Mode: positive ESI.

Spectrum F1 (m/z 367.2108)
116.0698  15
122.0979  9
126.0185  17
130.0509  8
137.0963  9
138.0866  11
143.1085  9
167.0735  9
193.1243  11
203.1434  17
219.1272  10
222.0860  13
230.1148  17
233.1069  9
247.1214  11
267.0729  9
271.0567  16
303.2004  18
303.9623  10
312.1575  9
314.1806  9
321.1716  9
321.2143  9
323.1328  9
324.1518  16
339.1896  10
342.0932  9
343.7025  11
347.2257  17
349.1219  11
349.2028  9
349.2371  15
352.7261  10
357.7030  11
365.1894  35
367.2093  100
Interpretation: Small ions: 137.0963 C9H13O+, 126.0185 C5H4NO3+, 116.0698 C5H10NO2+. Observed at 193 s.

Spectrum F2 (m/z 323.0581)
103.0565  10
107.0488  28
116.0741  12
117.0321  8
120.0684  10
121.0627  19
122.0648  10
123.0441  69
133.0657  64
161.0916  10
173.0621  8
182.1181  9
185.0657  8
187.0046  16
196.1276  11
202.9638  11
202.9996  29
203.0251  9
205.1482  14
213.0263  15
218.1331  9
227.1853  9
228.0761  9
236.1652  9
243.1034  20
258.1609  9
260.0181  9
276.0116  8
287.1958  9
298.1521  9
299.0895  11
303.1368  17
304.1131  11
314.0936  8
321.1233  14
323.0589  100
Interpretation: Best ion formula, uncertain: C15H15O6S+. A better scan would help confirm this. Observed at 182 s.

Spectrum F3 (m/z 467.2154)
84.0776  9
86.0963  53 = C5H12N+
110.0715  8
127.0406  8
136.0761  6 = C8H10NO+
137.0592  15 = C8H9O2+
145.1042  8
150.0898  7
152.0742  7
188.0727  7
192.1040  7
197.1255  6 = C8H18N2NaO2+
199.1201  8 = C11H16N2Na+
225.1025  7 = C14H13N2O+
225.1249  27 = C14H18NaO+
229.1512  13 = C9H22N2NaO3+
243.1333  28 = C11H19N2O4+
293.1075  8
299.2386  7
314.1915  7
328.1424  7
328.2164  13
356.2204  90
386.2238  7
447.1511  7
449.2151  7
450.1555  7
450.6872  7
451.2188  7
464.2588  13
465.2019  9
465.2408  13
465.2730  12
465.3347  12
465.6742  7
467.2161  100 = C24H32N2NaO6+ (precursor)
Interpretation: Ion C24H32N2NaO6+, likely [M+Na]+ of C24H32N2O6; structure open. Another ion of the same compound would help confirm this. Observed at 182 s.

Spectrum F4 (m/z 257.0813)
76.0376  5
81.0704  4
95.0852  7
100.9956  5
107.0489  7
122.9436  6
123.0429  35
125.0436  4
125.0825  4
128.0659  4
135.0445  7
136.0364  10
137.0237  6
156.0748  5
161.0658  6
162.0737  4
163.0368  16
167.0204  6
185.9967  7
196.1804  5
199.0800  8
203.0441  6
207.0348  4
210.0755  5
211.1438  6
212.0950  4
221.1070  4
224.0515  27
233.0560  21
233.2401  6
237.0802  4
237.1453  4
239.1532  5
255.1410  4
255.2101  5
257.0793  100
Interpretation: Composition C15H13O4+; not identified further. A better scan would help confirm this. Observed at 195 s.

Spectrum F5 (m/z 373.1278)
137.0598  100 = C8H9O2+
138.0629  5
177.0537  4 = C10H9O3+
182.0719  4
188.0496  5
191.0688  18
199.0749  5 = C13H11O2+
203.0682  10
219.0666  36
220.0695  5
225.0892  4
237.0742  4
253.0850  5 = C16H13O3+
285.1129  8 = C17H17O4+ (C3H4O3 lost)
293.0413  6
295.0984  4
327.1212  44 = C19H19O5+ (CH2O2 lost)
328.1230  6
337.1062  15 = C20H17O5+ (2 H2O lost)
355.0714  4
355.1171  69 = C20H19O6+ (H2O lost)
356.1154  9
373.1272  96 = C20H21O7+ (precursor)
Interpretation: Ion C20H21O7+, likely [M+H]+ of C20H20O7; structure open. Observed at 189 s.

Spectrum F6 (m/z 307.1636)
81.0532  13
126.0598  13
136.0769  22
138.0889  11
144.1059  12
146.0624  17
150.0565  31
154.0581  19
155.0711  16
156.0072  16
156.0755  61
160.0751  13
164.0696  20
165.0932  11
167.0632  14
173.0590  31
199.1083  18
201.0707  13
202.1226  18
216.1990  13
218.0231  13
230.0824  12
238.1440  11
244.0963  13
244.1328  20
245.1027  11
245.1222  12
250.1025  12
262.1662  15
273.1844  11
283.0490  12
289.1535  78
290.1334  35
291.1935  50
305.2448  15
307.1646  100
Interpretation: Best ion formula, uncertain: C16H23N2O4+. A better scan would help confirm this. Observed at 194 s.

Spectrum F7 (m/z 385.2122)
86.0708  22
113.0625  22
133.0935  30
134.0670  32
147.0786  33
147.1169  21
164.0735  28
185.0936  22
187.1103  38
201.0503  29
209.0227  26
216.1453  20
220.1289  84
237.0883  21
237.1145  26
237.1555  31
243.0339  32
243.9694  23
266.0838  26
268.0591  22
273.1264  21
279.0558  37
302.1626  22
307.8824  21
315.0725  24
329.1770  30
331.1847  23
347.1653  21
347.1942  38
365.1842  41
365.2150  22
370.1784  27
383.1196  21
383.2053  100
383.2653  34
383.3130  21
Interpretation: Small ions: 147.1169 C11H15+, 86.0708 C3H8N3+. Observed at 182 s.

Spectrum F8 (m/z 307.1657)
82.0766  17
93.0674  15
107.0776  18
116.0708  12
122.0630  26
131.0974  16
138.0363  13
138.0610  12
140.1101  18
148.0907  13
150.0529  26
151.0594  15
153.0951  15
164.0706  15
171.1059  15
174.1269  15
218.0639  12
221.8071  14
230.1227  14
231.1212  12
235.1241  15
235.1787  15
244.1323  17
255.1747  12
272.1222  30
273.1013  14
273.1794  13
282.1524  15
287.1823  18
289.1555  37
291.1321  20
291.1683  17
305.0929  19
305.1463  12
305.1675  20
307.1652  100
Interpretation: Best ion formula, uncertain: C16H23N2O4+. A better scan would help confirm this. Some main peaks are unassigned, so the spectrum may be mixed. Observed at 191 s.

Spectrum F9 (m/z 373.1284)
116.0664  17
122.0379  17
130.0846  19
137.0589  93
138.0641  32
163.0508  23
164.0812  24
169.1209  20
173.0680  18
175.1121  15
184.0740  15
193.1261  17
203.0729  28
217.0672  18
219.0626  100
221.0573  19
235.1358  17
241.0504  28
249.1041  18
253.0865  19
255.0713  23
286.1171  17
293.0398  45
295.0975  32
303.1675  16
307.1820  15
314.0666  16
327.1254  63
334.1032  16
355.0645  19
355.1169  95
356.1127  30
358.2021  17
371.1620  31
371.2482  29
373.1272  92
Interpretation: Best ion formula, uncertain: C20H21O7+. A better scan would help confirm this. Observed at 190 s.

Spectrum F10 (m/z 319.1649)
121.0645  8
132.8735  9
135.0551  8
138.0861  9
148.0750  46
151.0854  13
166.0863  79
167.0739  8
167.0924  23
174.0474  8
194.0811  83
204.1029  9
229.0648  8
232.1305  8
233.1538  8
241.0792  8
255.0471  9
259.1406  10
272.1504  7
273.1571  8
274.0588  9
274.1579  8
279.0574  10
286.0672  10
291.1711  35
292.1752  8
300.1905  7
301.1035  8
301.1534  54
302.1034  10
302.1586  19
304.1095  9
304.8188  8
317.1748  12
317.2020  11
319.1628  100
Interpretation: Formula candidates: C17H23N2O4+ (43% of fragment height). If right, neutral C17H22N2O4, [M+H]+. If C17H23N2O4+: fragments: 301.1534 C17H21N2O3+, 291.1711 C16H23N2O3+, 233.1538 C15H21O2+, 194.0811 C10H12NO3+, 166.0863 C9H12NO2+, 151.0854 C8H11N2O+, 148.0750 C9H10NO+, 135.0551 C7H7N2O+, 121.0645 C8H9O+. Precursor loses H2O to 301.1534, CO to 291.1711. Observed at 192 s.

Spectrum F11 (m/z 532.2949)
121.1037  6
126.0221  48 = C2H8NO3S+
145.1035  5 = C8H17S+
157.1041  6 = C9H17S+
159.1163  10 = C12H15+
173.1326  7 = C13H17+
185.1319  10 = C14H17+
187.1499  5
199.1482  7 = C15H19+
208.0638  28 = C7H14NO4S+
211.1470  14 = C16H19+
213.1649  5
223.1512  6 = C14H23S+
225.1597  8
227.1476  6
251.1833  6 = C16H27S+
253.1930  7
269.1876  6
270.2017  7
293.2263  18
311.2438  6
325.2520  12 = C23H33O+
335.2373  51 = C24H31O+
336.2388  8
353.2479  42 = C24H33O2+
460.2520  27 = C26H38NO4S+ (H8O4 lost)
461.2538  8
478.2625  60 = C26H40NO5S+ (3 H2O lost)
479.2681  15
496.2732  100 = C26H42NO6S+ (2 H2O lost)
497.2758  17
514.2811  60 = C26H44NO7S+ (H2O lost)
515.2853  16
529.2640  7
530.2676  6
532.2914  72 = C26H46NO8S+ (precursor)
Interpretation: Ion C26H46NO8S+, likely [M+H]+ of C26H45NO8S; structure open. Class: Steroids and steroid derivatives. A better scan would help confirm this. Observed at 186 s.

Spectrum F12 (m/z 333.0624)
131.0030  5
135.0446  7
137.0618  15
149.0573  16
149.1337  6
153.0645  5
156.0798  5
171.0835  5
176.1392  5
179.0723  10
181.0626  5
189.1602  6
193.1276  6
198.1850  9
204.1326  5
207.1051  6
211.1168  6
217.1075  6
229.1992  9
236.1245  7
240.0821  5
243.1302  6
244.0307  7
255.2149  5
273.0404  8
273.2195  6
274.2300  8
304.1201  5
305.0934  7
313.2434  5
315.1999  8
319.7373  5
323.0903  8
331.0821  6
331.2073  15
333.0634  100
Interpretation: Composition C12H14N4NaO4S+; not identified further. Another ion of the same compound would help confirm this. Observed at 196 s.

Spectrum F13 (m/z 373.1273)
137.0595  100 = C8H9O2+
161.0616  6
191.0719  9
203.0729  12
219.0648  51 = C12H11O4+
220.0701  6
253.0839  7
285.1104  7
293.0464  8
295.0946  7
327.1234  49 = C19H19O5+ (CH2O2 lost)
328.1244  9
337.1068  18 = C20H17O5+ (2 H2O lost)
355.1157  77 = C20H19O6+ (H2O lost)
356.1184  21
371.2436  4
373.1271  96 = C20H21O7+ (precursor)
Interpretation: Ion C20H21O7+, likely [M+H]+ of C20H20O7; structure open. Observed at 188 s.

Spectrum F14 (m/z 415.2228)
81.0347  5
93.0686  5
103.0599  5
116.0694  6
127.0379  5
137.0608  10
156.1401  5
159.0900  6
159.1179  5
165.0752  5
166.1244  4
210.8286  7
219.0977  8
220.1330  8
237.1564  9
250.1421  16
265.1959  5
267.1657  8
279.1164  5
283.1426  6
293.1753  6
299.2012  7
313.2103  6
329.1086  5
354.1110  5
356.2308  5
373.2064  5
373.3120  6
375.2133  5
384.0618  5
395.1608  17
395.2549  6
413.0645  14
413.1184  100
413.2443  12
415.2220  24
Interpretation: Composition C23H31N2O5+; not identified further. A better scan would help confirm this. Some main peaks are unassigned, so the spectrum may be mixed. Observed at 187 s.

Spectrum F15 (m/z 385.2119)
121.0631  4
149.0609  11
219.1500  3
220.1329  31 = C13H18NO2+
221.1365  4
237.1590  23 = C13H21N2O2+
238.1639  3
367.1978  1
383.2008  7
383.2545  1
385.2116  100 = C22H29N2O4+ (precursor)
Interpretation: Best ion formula, uncertain: C22H29N2O4+. A better scan would help confirm this. Observed at 191 s.

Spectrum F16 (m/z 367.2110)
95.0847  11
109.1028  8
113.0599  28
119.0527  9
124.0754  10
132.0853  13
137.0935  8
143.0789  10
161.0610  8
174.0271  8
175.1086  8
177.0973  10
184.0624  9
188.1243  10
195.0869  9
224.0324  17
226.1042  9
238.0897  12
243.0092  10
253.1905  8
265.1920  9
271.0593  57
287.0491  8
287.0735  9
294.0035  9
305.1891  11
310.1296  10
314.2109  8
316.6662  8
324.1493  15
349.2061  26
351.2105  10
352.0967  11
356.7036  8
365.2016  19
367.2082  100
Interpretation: Small ions: 124.0754 C7H10NO+, 113.0599 C6H9O2+. Observed at 187 s.

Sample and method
Source: Mus musculus
Acquired on: maXis
Treatment: poly I:C, Streptococcus
Material: feces
Project: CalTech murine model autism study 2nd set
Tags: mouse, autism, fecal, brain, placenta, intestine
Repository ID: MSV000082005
